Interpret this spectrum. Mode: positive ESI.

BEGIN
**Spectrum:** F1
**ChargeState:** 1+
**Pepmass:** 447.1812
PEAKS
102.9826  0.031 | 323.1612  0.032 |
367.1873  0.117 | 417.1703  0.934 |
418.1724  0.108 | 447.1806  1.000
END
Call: No confident match or formula. Elutes at 4.4 min.

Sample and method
Organism or sample type: Euphorbiaceae
Acquired on: Q-Exactive Plus
Preparation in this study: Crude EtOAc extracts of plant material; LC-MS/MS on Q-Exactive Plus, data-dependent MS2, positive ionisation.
Method: Q-Exactive Plus, ddMS2, positive mode
Setting: New Caledonia
Extract: ethyl acetate
Material: plant crude extract
Data set: New Caledonian Euphorbiaceae part2
